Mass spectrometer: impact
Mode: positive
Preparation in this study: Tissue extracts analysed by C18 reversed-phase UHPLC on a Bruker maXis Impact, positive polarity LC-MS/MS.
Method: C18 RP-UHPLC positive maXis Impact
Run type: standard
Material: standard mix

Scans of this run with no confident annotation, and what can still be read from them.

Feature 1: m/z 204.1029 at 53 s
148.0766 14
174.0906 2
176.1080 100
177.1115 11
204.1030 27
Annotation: Tentative composition C12H14NO2+.
Structure candidates for C12H13NO2 [M+H]+, most likely first: 1-ethyl-5-hydroxy-2-methylindole-3-carbaldehyde, CCn1c(C)c(C=O)c2cc(O)ccc21 (30%) | other (70%)
Peak assignments: 204.1030 precursor | 176.1080 C11H14NO+ (CO lost) | 148.0766 C9H10NO+ (C3H4O lost)

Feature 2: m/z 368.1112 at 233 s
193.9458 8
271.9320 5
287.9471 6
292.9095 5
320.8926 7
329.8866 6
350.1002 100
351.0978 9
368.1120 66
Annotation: C18H19NNaO6+; most likely C18H19NO6 as [M+Na]+. No structure assigned. This ion alone may not settle the call.
Peak assignments: 368.1120 precursor | 350.1002 C18H17NNaO5+ (H2O lost)

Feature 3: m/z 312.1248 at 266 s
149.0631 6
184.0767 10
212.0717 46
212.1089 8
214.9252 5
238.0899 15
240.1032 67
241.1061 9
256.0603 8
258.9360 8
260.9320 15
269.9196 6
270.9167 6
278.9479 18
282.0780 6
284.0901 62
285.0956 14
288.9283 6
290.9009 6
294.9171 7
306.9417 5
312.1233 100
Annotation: Tentative composition C18H18NO4+. A better scan would help confirm this.
Peak assignments: 312.1233 precursor | 284.0901 C16H14NO4+ (C2H4 lost) | 282.0780 C16H12NO4+ (C2H6 lost) | 256.0603 C14H10NO4+ (C4H8 lost) | 240.1032 C15H14NO2+ (C3H4O2 lost) | 212.0717 C13H10NO2+ | 184.0767 C12H10NO+
